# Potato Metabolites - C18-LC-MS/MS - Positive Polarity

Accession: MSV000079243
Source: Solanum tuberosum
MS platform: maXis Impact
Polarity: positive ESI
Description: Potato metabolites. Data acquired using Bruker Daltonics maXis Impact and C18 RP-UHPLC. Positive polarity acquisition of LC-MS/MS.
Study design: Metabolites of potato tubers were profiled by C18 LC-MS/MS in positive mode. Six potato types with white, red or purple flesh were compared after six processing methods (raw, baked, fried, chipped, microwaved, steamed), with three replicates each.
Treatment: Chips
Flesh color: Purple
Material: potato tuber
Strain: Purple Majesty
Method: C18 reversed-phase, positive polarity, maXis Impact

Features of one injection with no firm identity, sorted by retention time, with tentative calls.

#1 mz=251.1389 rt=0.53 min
{"msms": [[87.0441, 19, "C4H7O2+"], [133.0753, 16, "C8H9N2+"], [134.0827, 22, "C8H10N2+•"], [135.0913, 100, "C8H11N2+"], [137.0705, 19, "C7H9N2O+"], [145.0750, 18, "C9H9N2+"], [147.0897, 43], [163.0823, 12], [165.0660, 20, "C8H9N2O2+ (C5H10O lost)"], [165.1016, 53, "C9H13N2O+ (C4H6O2 lost)"], [175.0877, 18, "C10H11N2O+ (C3H8O2 lost)"], [189.1015, 11, "C11H13N2O+ (C2H6O2 lost)"], [221.1288, 46, "C12H17N2O2+ (CH2O lost)"], [251.1383, 56, "C13H19N2O3+ (precursor)"]]}
Interpretation: Likely formula C13H18N2O3 ([M+H]+, ion C13H19N2O3+). Confidence 0.83.

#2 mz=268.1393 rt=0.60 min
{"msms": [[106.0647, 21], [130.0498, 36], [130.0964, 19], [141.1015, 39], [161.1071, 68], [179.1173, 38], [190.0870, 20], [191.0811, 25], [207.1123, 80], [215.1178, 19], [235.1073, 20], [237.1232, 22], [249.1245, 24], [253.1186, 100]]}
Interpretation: By mass alone: 130.0964 C5H12N3O+. Ranked ion formulas (unconfirmed): C11H18N5O3+ (88% of fragment height).

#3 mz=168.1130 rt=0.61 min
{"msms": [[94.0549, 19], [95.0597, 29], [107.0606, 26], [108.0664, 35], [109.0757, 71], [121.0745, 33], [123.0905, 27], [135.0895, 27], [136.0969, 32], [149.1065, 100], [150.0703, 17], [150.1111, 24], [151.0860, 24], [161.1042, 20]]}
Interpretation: Likely formula C8H13N3O ([M+H]+, ion C8H14N3O+). Much of the strong signal is not assigned to this ion.

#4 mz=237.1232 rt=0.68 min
{"msms": [[109.0749, 34, "C6H9N2+"], [134.0727, 37, "C9H10O+•"], [135.0936, 34], [139.0493, 52, "C6H7N2O2+ (C6H10O lost)"], [145.0758, 38, "C9H9N2+ (C3H8O3 lost)"], [147.0907, 33, "C9H11N2+ (C3H6O3 lost)"], [150.0642, 59], [153.1008, 45], [163.0870, 34, "C9H11N2O+ (C3H6O2 lost)"], [175.0865, 59, "C10H11N2O+ (C2H6O2 lost)"], [178.1233, 42, "C11H16NO+ (CHNO2 lost)"], [181.0967, 100, "C9H13N2O2+ (C3H4O lost)"], [221.0926, 53, "C11H13N2O3+ (CH4 lost)"], [237.1219, 39, "C12H17N2O3+ (precursor)"]]}
Interpretation: Tentative composition C12H17N2O3+. Confidence 0.65.

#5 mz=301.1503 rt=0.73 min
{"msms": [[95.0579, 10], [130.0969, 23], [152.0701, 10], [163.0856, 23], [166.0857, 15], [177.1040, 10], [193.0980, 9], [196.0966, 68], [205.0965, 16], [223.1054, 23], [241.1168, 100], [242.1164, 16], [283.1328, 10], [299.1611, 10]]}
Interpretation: Ranked ion formulas (unconfirmed): C12H21N4O5+ (75% of fragment height). The first would be C12H20N4O5 as [M+H]+. Assuming C12H21N4O5+: assigned ions: 241.1168 C11H17N2O4+, 205.0965 C11H13N2O2+, 196.0966 C10H14NO3+, 193.0980 C10H13N2O2+, 166.0857 C9H12NO2+, 163.0856 C9H11N2O+, 152.0701 C8H10NO2+, 130.0969 C5H12N3O+.

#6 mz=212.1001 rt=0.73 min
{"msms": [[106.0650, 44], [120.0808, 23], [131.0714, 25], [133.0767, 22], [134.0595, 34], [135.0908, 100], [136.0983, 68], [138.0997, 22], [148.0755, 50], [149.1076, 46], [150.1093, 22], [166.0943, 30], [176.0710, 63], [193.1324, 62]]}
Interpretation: Losses from the precursor: CH2O2 to 166.0943, C2H2O3 to 138.0997.

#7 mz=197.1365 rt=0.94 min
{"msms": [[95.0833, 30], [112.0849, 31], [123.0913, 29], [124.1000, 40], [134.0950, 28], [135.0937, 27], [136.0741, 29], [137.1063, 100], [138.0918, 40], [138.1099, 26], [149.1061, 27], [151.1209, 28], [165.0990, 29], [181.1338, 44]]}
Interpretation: No confident match or formula.

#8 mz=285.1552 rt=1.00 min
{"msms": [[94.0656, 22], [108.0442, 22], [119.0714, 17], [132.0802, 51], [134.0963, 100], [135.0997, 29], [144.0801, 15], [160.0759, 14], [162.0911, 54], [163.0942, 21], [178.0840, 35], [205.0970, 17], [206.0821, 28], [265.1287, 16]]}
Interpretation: By mass alone: 134.0963 C9H12N+, 132.0802 C9H10N+, 94.0656 C6H8N+. Ranked ion formulas (unconfirmed): C12H21N4O4+ (100% of fragment height).

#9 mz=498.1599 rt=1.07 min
{"msms": [[127.0376, 6], [139.0374, 100], [140.0412, 16], [141.0513, 8], [151.0385, 25, "C8H7O3+"], [152.0444, 7], [153.0543, 21, "C8H9O3+"], [165.0532, 10, "C9H9O3+"], [167.0343, 13, "C8H7O4+"], [169.0510, 13, "C11H7NO+•"], [291.0840, 29, "C15H15O6+"], [292.0909, 7], [301.0698, 15, "C16H13O6+"], [319.0810, 12, "C16H15O7+"]]}
Interpretation: Likely formula C22H24O12 ([M+NH4]+, ion C22H28NO12+). Confidence 0.80.

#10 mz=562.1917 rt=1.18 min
{"msms": [[127.0392, 11, "C6H7O3+"], [139.0391, 11, "C7H7O3+"], [203.0697, 15, "C12H11O3+"], [205.0833, 13], [221.1028, 8, "C9H17O6+"], [274.1072, 49, "C15H16NO4+"], [275.1113, 20], [295.1263, 11], [299.0894, 13, "C17H15O5+"], [357.0969, 19, "C19H17O7+"], [382.1300, 64, "C21H20NO6+"], [383.1252, 28, "C25H19O4+"], [400.1368, 100, "C21H22NO7+"], [401.1422, 16]]}
Interpretation: Tentative composition C27H32NO12+. Confidence 0.63.

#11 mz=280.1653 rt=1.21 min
{"msms": [[94.0656, 32, "C6H8N+"], [130.0487, 31, "C5H8NO3+"], [132.0781, 26], [149.0737, 39], [149.1061, 31, "C9H13N2+"], [151.0836, 27], [163.0826, 23], [175.0871, 40, "C10H11N2O+"], [177.1003, 28], [178.0855, 33, "C10H12NO2+"], [189.1018, 68, "C11H13N2O+ (C3H9NO2 lost)"], [206.0811, 100, "C11H12NO3+ (C3H10N2 lost)"], [223.1079, 52, "C11H15N2O3+ (C3H7N lost)"], [280.1659, 34, "C14H22N3O3+ (precursor)"]]}
Interpretation: Likely formula C14H21N3O3 ([M+H]+, ion C14H22N3O3+). Confidence 0.84.

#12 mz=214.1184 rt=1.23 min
{"msms": [[81.0699, 26, "C6H9+"], [91.0544, 17, "C7H7+"], [93.0704, 17, "C7H9+"], [95.0735, 21], [108.0818, 21, "C7H10N+"], [109.0645, 48, "C7H9O+"], [109.0829, 19], [124.0769, 14], [137.0568, 15], [153.0746, 15], [154.0850, 100, "C8H12NO2+ (CH4N2O lost)"], [155.0714, 26, "C8H11O3+ (CH5N3 lost)"], [187.1317, 15], [214.1204, 25, "C9H16N3O3+ (precursor)"]]}
Interpretation: Tentative composition C9H16N3O3+. Confidence 0.69.

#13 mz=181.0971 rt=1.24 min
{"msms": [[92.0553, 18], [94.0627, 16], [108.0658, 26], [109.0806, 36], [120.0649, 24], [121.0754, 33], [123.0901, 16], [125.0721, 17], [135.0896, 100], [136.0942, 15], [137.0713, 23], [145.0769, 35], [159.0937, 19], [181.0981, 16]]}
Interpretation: The ion is C9H13N2O2+. Much of the strong signal is not assigned to this ion.

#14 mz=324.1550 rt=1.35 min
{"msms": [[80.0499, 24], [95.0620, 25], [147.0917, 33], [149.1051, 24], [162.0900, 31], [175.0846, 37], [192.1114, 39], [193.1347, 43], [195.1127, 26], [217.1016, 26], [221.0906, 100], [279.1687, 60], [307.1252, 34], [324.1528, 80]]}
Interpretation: Losses from the precursor: C5H7NO3 to 195.1127, C5H8O4 to 192.1114. By mass alone: 80.0499 C5H6N+.

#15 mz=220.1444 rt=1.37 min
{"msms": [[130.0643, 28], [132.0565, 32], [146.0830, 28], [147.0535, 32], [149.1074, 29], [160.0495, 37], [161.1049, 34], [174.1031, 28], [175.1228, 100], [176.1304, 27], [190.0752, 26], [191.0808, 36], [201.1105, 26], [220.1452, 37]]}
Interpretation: Likely formula C12H17N3O ([M+H]+, ion C12H18N3O+).

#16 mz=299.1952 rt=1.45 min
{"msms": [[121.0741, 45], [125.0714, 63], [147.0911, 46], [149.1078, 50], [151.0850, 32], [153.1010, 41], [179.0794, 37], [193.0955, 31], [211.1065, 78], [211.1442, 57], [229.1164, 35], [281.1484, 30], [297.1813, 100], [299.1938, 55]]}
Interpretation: By mass alone: 125.0714 C6H9N2O+. Ranked ion formulas (unconfirmed): C15H27N2O4+ (78% of fragment height).

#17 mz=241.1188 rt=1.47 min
{"msms": [[120.0763, 33], [121.0767, 46, "C7H9N2+"], [133.0758, 48, "C8H9N2+"], [134.0893, 51], [135.0914, 100, "C8H11N2+"], [145.0754, 39, "C9H9N2+ (C2H8O4 lost)"], [147.0915, 73, "C9H11N2+ (C2H6O4 lost)"], [149.1078, 34, "C9H13N2+ (C2H4O4 lost)"], [153.1032, 34, "C8H13N2O+ (C3H4O3 lost)"], [159.0903, 45], [161.1076, 51, "C10H13N2+ (CH4O4 lost)"], [177.1022, 51, "C10H13N2O+ (CH2O2 + H2O lost)"], [189.0993, 45], [207.1120, 58]]}
Interpretation: Tentative composition C11H17N2O4+. This scan alone may not settle the call. Confidence 0.77.

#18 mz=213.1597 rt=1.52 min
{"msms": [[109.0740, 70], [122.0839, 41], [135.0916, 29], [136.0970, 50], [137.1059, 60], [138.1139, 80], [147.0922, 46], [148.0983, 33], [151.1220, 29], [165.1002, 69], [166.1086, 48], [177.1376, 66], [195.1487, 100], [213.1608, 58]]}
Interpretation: Tentative composition C11H21N2O2+. This spectrum alone may not be enough to confirm it.

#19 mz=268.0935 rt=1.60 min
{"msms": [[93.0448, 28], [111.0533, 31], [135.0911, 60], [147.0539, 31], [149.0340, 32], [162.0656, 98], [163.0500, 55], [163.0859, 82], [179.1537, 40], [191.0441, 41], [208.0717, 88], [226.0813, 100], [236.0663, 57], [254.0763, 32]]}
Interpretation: Losses from the precursor: CH4O to 236.0663, C2H4O2 to 208.0717. By mass alone: 135.0911 C8H11N2+. Ranked ion formulas (unconfirmed): C11H14N3O5+ (79% of fragment height).

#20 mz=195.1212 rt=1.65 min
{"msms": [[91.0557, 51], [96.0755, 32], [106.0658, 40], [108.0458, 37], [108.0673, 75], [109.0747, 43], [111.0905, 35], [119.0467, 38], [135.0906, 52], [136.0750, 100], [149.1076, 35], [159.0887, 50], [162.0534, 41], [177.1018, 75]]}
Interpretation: Not annotated.

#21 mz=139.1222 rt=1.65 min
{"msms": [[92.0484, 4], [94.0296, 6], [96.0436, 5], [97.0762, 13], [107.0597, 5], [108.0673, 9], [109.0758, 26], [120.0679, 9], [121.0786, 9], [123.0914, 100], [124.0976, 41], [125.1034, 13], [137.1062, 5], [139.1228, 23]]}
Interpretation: Losses from the precursor: C3H6 to 97.0762. By mass alone: 123.0914 C7H11N2+, 109.0758 C6H9N2+, 97.0762 C5H9N2+.

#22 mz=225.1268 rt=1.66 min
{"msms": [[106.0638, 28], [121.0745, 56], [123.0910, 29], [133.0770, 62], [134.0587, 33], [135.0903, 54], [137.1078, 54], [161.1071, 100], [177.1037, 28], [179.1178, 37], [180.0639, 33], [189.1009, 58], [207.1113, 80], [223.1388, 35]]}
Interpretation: No annotation.

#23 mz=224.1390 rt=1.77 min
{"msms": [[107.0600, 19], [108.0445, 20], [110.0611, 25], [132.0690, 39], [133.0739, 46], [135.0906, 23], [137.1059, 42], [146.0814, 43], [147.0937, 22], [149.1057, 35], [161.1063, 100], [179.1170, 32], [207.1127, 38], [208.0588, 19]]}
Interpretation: Losses from the precursor: NH3 to 207.1127, CH3NO to 179.1170, C2H5NO2 to 149.1057. By mass alone: 110.0611 C6H8NO+, 107.0600 C6H7N2+.

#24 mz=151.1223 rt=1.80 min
{"msms": [[94.0661, 4, "C6H8N+ (C3H7N lost)"], [95.0607, 12, "C5H7N2+ (C4H8 lost)"], [96.1078, 5], [106.0639, 4, "C7H8N+ (C2H7N lost)"], [108.0681, 5, "C6H8N2+•"], [109.0757, 43, "C6H9N2+ (C3H6 lost)"], [110.0840, 23], [118.0646, 4], [123.0904, 10, "C7H11N2+ (C2H4 lost)"], [134.0957, 5, "C9H12N+ (NH3 lost)"], [135.0924, 12, "C8H11N2+ (CH4 lost)"], [136.0985, 9, "C8H12N2+•"], [149.1072, 5], [151.1222, 100, "C9H15N2+ (precursor)"]]}
Interpretation: Likely formula C9H14N2 ([M+H]+, ion C9H15N2+). Confidence 0.87.

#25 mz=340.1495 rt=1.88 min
{"msms": [[121.0794, 15], [127.0356, 12], [133.0757, 54, "C8H9N2+"], [145.0722, 19], [147.0902, 33], [149.0679, 13], [161.1110, 13], [175.0872, 100, "C10H11N2O+"], [193.0967, 84, "C10H13N2O2+"], [211.1068, 52, "C10H15N2O3+"], [222.1122, 16, "C12H16NO3+"], [277.1154, 15], [323.1195, 27], [340.1519, 26, "C15H22N3O6+ (precursor)"]]}
Interpretation: Tentative composition C15H22N3O6+. Confidence 0.58.

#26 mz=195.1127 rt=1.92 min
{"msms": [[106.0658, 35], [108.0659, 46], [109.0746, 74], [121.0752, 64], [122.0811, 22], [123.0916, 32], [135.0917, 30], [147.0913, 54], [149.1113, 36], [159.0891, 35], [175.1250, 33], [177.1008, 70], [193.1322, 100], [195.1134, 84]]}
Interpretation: Likely formula C10H14N2O2 ([M+H]+, ion C10H15N2O2+).

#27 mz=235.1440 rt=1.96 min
{"msms": [[121.0737, 16], [123.0574, 16], [135.0932, 14], [149.1064, 100, "C9H13N2+ (C4H6O2 lost)"], [150.0545, 18, "C8H8NO2+ (C5H11N lost)"], [150.1128, 16], [151.0877, 17, "C8H11N2O+ (C5H8O lost)"], [173.1075, 16, "C11H13N2+ (C2H6O2 lost)"], [174.1144, 24, "C11H14N2+•"], [175.1221, 92, "C11H15N2+ (C2H4O2 lost)"], [176.1239, 32], [179.0780, 25], [191.1164, 22, "C11H15N2O+ (C2H4O lost)"], [235.1443, 100, "C13H19N2O2+ (precursor)"]]}
Interpretation: Tentative composition C13H19N2O2+. Confidence 0.89.

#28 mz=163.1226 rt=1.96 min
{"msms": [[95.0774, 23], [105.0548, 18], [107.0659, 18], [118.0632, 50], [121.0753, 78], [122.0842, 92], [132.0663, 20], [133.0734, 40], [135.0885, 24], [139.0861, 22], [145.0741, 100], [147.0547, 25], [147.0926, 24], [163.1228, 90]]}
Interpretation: Likely formula C10H14N2 ([M+H]+, ion C10H15N2+). Much of the strong signal is not assigned to this ion.

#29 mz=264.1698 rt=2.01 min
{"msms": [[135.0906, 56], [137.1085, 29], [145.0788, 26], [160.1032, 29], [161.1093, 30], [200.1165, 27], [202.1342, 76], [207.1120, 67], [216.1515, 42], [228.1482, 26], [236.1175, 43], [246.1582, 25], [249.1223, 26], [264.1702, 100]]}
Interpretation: Losses from the precursor: H2O to 246.1582, 2 H2O to 228.1482. Ranked ion formulas (unconfirmed): C14H22N3O2+ (48% of fragment height). The first would be C14H21N3O2 as [M+H]+. Assuming C14H22N3O2+: fragment formulas: 246.1582 C14H20N3O+, 228.1482 C14H18N3+, 207.1120 C11H15N2O2+, 202.1342 C12H16N3+, 200.1165 C12H14N3+, 135.0906 C8H11N2+.
